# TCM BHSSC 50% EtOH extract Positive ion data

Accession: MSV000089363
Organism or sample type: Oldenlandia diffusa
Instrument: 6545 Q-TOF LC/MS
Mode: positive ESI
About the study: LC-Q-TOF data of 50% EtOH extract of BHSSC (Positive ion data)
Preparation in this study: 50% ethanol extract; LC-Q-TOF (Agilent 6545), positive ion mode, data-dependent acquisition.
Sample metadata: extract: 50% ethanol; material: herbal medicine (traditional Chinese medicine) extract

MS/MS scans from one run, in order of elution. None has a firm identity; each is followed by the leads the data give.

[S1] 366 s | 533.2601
{109.027, 38} [C6H5O2+]|{109.101, 44} [C8H13+]|{111.082, 43}|{113.061, 25}|{123.078, 23}|{127.038, 40} [C6H7O3+]|{145.045, 27}|{146.093, 24}|{147.040, 23}|{147.116, 56} [C11H15+]|{191.144, 100} [C13H19O+]|{199.147, 28} [C15H19+]|{375.215, 28} [C22H31O5+ (C3H10O7 lost)]|{474.214, 27}
Annotation: Ion formula probably C25H41O12+. (p = 0.57)

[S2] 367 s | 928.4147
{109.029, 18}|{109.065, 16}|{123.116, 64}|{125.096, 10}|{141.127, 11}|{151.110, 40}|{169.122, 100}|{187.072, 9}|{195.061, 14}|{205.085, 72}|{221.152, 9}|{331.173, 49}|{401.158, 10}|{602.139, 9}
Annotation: Fragments with one fitting formula: 123.116 C9H15+, 109.029 C6H5O2+.

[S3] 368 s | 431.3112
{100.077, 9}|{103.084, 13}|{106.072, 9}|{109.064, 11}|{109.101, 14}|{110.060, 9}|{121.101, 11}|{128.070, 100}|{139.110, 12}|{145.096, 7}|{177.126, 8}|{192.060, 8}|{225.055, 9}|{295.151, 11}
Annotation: Fragments with one fitting formula: 145.096 C6H13N2O2+, 109.101 C8H13+.

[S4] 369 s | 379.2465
{101.059, 28} [C5H9O2+]|{105.069, 47} [C8H9+]|{107.084, 24} [C8H11+]|{109.063, 36}|{111.080, 48} [C7H11O+]|{119.085, 100} [C9H11+]|{123.081, 42} [C8H11O+]|{125.058, 33} [C7H9O2+]|{125.096, 21} [C8H13O+]|{133.065, 21} [C9H9O+]|{143.085, 38} [C11H11+]|{153.090, 30} [C9H13O2+]|{157.100, 37} [C12H13+]|{161.094, 28} [C11H13O+]
Annotation: Ion formula probably C22H35O5+. (p = 0.84)

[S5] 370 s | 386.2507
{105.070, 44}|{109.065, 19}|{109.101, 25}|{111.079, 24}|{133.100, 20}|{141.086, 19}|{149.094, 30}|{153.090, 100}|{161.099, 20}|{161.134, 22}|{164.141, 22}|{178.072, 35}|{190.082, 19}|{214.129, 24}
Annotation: Fragments with one fitting formula: 109.101 C8H13+, 105.070 C8H9+.

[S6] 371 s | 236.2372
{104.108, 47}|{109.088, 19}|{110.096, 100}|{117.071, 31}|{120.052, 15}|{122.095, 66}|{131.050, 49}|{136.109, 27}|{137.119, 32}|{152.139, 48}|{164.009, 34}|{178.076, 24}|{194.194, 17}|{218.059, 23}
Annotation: Ion formula probably C16H30N+. Some main peaks are unassigned, so the spectrum may be mixed.

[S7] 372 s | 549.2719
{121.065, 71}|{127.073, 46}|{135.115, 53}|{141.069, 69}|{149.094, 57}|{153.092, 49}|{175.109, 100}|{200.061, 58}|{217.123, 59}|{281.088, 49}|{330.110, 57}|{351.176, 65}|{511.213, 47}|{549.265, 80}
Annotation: Fragments with one fitting formula: 153.092 C9H13O2+. Formula candidates: C33H38N2NaO4+ (86% of fragment height).

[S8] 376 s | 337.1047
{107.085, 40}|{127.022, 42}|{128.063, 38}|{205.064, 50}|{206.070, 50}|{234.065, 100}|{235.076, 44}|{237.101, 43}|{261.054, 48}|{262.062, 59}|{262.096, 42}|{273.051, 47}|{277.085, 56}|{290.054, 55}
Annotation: Mass differences fit C5H8O4 to 205.064. Formula candidates: C10H22N2NaO7S+ (100% of fragment height).
